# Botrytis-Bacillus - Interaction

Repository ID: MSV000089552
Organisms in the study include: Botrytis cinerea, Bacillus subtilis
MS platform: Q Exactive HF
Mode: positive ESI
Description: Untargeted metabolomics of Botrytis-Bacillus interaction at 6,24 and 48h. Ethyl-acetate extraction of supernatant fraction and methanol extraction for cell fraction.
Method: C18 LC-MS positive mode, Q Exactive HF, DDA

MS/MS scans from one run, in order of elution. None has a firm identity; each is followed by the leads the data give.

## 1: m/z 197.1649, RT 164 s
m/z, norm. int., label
57.034, 6, C3H5O+
57.070, 7, C4H9+
70.066, 5, C4H8N+
72.081, 7, C4H10N+
80.050, 4, C5H6N+
84.081, 67, C5H10N+
86.097, 43, C5H12N+
96.081, 4, C6H10N+
110.097, 3, C7H12N+ (loss of C4H9NO)
113.108, 3, C6H13N2+ (loss of C5H8O)
140.144, 4, C9H18N+ (loss of C2H3NO)
141.102, 4, C7H13N2O+ (loss of C4H8)
152.144, 3, C10H18N+ (loss of CH3NO)
154.110, 3, 
155.118, 7, C8H15N2O+ (loss of C3H6)
169.134, 4, C9H17N2O+ (loss of C2H4)
169.170, 20, C10H21N2+ (loss of CO)
197.165, 100, precursor
ID: Ion C11H21N2O+, likely [M+H]+ of C11H20N2O; structure open. (p = 0.72)

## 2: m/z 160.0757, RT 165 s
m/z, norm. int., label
55.935, 5, 
56.936, 6, 
84.957, 4, 
118.065, 54, C8H8N+ (loss of C2H2O)
132.080, 27, C9H10N+ (loss of CO)
158.067, 5, 
160.075, 100, precursor
ID: Ion C10H10NO+, likely [M+H]+ of C10H9NO; structure open. This scan alone may not settle the call. (p = 0.92).
Possible structures for C10H9NO [M+H]+ (probability): 0.32 Indole-3-acetaldehyde, O=CCc1c[nH]c2ccccc12 | 0.68 other

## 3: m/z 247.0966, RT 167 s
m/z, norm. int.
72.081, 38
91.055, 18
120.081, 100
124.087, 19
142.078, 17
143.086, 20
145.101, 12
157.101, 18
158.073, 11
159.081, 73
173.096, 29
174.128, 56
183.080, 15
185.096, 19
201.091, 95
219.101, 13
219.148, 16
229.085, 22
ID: Losses from the precursor: H2O to 229.085, CH2O2 to 201.091, CH2O2 + H2O to 183.080, C2H2O3 to 173.096. Small ions: 157.101 C12H13+, 145.101 C11H13+, 143.086 C11H11+, 124.087 C6H10N3+, 91.055 C7H7+, 72.081 C4H10N+. Possible markers: 91.055 (benzyl or tropylium). No confident formula. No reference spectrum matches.

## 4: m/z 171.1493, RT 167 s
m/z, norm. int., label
55.018, 5, C3H3O+
55.055, 37, C4H7+
67.055, 4, C5H7+
69.034, 3, 
69.071, 6, C5H9+
72.045, 92, C3H6NO+ (loss of C6H13N)
79.055, 6, C6H7+ (loss of C3H12N2O)
81.070, 5, C6H9+ (loss of C3H10N2O)
83.050, 3, 
83.086, 49, C6H11+ (loss of C3H8N2O)
89.071, 100, C3H9N2O+ (loss of C6H10)
97.101, 17, C7H13+ (loss of C2H6N2O)
100.113, 14, C6H14N+ (loss of C3H5NO)
107.085, 4, 
125.097, 3, 
142.147, 4, 
143.086, 6, 
171.149, 91, precursor
ID: Ion C9H19N2O+, likely [M+H]+ of C9H18N2O; structure open. (p = 0.90).
Possible structures for C9H18N2O [M+H]+ (probability): 0.48 3-Cyclohexyl-1,1-dimethylurea, CN(C)C(=O)NC1CCCCC1 | 0.52 other

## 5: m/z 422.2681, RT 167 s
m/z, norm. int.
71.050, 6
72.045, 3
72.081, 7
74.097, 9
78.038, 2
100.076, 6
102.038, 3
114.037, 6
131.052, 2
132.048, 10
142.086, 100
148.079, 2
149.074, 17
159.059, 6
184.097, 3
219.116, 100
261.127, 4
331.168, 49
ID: Small ions: 142.086 C7H12NO2+, 100.076 C5H10NO+, 74.097 C4H12N+, 72.081 C4H10N+, 71.050 C4H7O+. Candidate ion formulas, none certain: C19H40N3O5S+ (score 0.38, explains 87%). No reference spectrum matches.

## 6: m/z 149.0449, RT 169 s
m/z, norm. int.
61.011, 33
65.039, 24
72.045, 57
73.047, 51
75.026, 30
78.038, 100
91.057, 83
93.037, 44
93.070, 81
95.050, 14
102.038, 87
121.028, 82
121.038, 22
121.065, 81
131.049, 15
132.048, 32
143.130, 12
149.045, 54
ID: Small ions: 95.050 C6H7O+, 72.045 C3H6NO+. No confident formula. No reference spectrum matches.

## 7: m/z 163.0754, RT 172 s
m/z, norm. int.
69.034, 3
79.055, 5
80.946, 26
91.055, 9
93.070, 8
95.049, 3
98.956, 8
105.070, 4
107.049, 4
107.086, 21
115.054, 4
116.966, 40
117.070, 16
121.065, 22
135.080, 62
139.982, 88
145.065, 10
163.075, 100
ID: The ion is C10H11O2+. This scan alone may not settle the call.

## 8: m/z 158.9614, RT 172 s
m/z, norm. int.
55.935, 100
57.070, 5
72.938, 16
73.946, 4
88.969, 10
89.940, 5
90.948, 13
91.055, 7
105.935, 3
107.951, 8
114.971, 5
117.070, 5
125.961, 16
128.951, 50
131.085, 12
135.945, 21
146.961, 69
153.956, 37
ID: Reads as inorganic or metal-containing ion. (p = 0.80)

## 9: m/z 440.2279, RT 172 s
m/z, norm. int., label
56.050, 9, C3H6N+
68.050, 3, 
69.034, 3, 
69.071, 4, 
72.045, 4, 
82.066, 7, C5H8N+
85.029, 11, C4H5O2+
91.055, 7, C7H7+
93.070, 3, 
97.029, 3, 
119.086, 20, C9H11+
121.065, 4, C8H9O+
127.039, 2, 
129.070, 18, C10H9+
132.102, 4, 
146.096, 10, C10H12N+
147.080, 100, C10H11O+
164.107, 23, C10H14NO+
ID: Tentative composition C22H34NO8+. (p = 0.67)

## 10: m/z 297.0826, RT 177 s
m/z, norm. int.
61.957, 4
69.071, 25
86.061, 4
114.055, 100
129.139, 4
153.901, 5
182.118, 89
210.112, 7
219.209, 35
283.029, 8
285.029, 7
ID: Small ions: 114.055 C5H8NO2+, 69.071 C5H9+. No confident formula. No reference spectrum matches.

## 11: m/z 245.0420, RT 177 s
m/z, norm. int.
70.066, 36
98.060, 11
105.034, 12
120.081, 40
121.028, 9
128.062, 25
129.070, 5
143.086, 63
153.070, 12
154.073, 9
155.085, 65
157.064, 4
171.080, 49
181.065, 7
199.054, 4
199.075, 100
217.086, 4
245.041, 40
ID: Small ions: 98.060 C5H8NO+. No confident formula. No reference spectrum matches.

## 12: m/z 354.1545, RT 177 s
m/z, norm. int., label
68.050, 5, C4H6N+
69.034, 22, C4H5O+
69.070, 5, C5H9+
80.050, 25, C5H6N+
85.029, 12, C4H5O2+
94.065, 4, C6H8N+
96.045, 6, C5H6NO+
108.044, 20, C6H6NO+
122.061, 5, C7H8NO+
127.039, 13, C6H7O3+
136.112, 71, C9H14N+
146.096, 14, C10H12N+
164.107, 100, C10H14NO+
182.118, 52, C10H16NO2+
192.102, 7, C11H14NO2+
210.112, 7, 
224.223, 7, 
326.158, 5, 
ID: Tentative composition C17H24NO7+. (p = 0.67)

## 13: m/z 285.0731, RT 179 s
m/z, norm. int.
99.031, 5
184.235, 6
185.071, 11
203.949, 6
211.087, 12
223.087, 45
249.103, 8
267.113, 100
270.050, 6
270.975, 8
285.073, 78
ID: The ion is C14H14NaO5+. This ion alone may not settle the call. Some main peaks are unassigned, so the spectrum may be mixed.

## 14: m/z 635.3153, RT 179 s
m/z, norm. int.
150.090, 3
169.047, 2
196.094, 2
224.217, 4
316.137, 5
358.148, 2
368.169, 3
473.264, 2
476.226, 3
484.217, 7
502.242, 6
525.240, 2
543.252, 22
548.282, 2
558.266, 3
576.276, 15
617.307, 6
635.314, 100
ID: Losses from the precursor: H2O to 617.307. No confident formula. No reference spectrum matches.

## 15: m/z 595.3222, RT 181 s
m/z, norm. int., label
68.050, 41, C4H6N+
70.066, 46, C4H8N+
88.040, 28, C3H6NO2+
109.065, 25, C7H9O+
131.086, 26, C10H11+
133.101, 57, C10H13+
144.066, 35, C6H10NO3+
145.101, 55, C11H13+
152.071, 26, C8H10NO2+
157.101, 79, C12H13+
169.101, 30, C13H13+
171.117, 24, C13H15+
173.132, 26, C13H17+
197.133, 42, C15H17+
207.117, 53, C16H15+
215.143, 100, C15H19O+
221.132, 35, C17H17+
266.154, 30, C18H20NO+
ID: Tentative composition C30H47N2O10+. This ion alone may not settle the call. (p = 0.70)

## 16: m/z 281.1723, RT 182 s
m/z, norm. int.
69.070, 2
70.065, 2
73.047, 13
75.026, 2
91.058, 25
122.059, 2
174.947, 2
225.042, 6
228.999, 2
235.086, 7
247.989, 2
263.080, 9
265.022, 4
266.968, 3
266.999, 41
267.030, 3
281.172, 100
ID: Reads as siloxane background ion. (p = 0.95)

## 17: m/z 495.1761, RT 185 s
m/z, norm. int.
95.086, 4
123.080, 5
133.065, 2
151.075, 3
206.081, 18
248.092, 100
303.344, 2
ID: The ion at 248.092 would be the monomer if this is a proton-bound dimer. Candidate ion formulas, none certain: C26H27N2O8+ (score 0.57, explains 90%). Under C26H27N2O8+: fragment formulas: 248.092 C13H14NO4+, 206.081 C11H12NO3+, 123.080 C8H11O+. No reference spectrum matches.

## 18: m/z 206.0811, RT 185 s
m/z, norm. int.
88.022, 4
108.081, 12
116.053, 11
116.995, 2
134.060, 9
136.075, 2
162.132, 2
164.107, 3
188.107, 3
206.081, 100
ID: Ion C11H12NO3+, likely [M+H]+ of C11H11NO3; structure open.

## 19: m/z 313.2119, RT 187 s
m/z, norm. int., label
57.070, 10, C4H9+
74.097, 100, C4H12N+
84.081, 26, C5H10N+
152.107, 6, C9H14NO+
158.118, 9, C8H16NO2+
218.760, 19, 
218.788, 18, 
285.182, 20, C14H25N2O4+ (loss of C2H4)
303.321, 6, 
ID: Tentative composition C16H29N2O4+. This scan alone may not settle the call. (p = 0.77)

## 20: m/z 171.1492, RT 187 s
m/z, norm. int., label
55.055, 12, C4H7+
56.965, 4, 
69.070, 4, C5H9+
72.045, 88, C3H6NO+ (loss of C6H13N)
83.086, 32, C6H11+ (loss of C3H8N2O)
89.071, 100, C3H9N2O+ (loss of C6H10)
91.055, 6, C7H7+ (loss of C2H12N2O)
100.113, 16, C6H14N+ (loss of C3H5NO)
101.023, 2, 
125.097, 3, 
128.063, 3, 
129.070, 3, 
142.146, 3, 
143.086, 5, 
148.977, 3, 
171.149, 90, precursor
ID: Ion C9H19N2O+, likely [M+H]+ of C9H18N2O; structure open. (p = 0.88).
Possible structures for C9H18N2O [M+H]+ (probability): 0.27 3-Cyclohexyl-1,1-dimethylurea, CN(C)C(=O)NC1CCCCC1 | 0.73 other

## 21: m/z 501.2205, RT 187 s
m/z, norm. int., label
57.071, 6, C4H9+
74.097, 100, C4H12N+
78.965, 5, 
105.111, 6, 
132.102, 8, C6H14NO2+
135.080, 37, C9H11O+
152.107, 6, C9H14NO+
170.938, 6, 
224.216, 14, 
262.105, 19, C12H17NNaO4+
ID: The ion is C24H34N2NaO8+. This scan alone may not settle the call. (p = 0.94).
Possible structures for C12H17NO4 [2M+Na]+ (probability): 0.11 1-(5-carboxypentyl)pyrraline, O=Cc1ccc(CO)n1CCCCCC(=O)O | 0.09 CC(CO)NC(Cc1ccc(O)cc1)C(=O)O | 0.80 other

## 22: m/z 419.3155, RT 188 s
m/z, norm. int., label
53.979, 4, 
57.071, 49, C4H9+
71.086, 100, C5H11+
85.102, 43, C6H13+
112.947, 4, 
149.023, 91, C8H5O3+
296.107, 5, 
325.030, 5, 
ID: Ion C26H43O4+, likely [M+H]+ of C26H42O4; structure open. (p = 0.98).
Possible structures for C26H42O4 [M+H]+ (probability): 0.30 Diisononyl phthalate, CC(C)CCCCCCOC(=O)c1ccccc1C(=O)OCCCCCCC(C)C | 0.05 Bis(3,5,5-trimethylhexyl) phthalate, CC(CCOC(=O)c1ccccc1C(=O)OCCC(C)CC(C)(C)C)CC(C)(C)C | 0.03 bis(2,4-dimethylheptyl) benzene-1,2-dicarboxylate, CCCC(C)CC(C)COC(=O)c1ccccc1C(=O)OCC(C)CC(C)CCC | 0.62 other

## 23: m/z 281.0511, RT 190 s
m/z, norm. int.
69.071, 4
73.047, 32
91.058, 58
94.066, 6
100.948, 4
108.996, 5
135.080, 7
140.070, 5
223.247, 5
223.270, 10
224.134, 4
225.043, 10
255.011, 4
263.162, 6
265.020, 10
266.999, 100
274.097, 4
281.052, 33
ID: Reads as siloxane background ion. (p = 0.95)

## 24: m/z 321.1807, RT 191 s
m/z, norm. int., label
57.071, 15, C4H9+
74.097, 100, C4H12N+
94.992, 5, 
120.081, 6, C8H10N+
221.910, 26, 
248.092, 27, C13H14NO4+ (loss of C4H11N)
ID: Ion C17H25N2O4+, likely [M+H]+ of C17H24N2O4; structure open. (p = 0.82)

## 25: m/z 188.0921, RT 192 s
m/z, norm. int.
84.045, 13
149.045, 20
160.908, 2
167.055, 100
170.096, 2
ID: Reads as siloxane background ion. (p = 0.95)
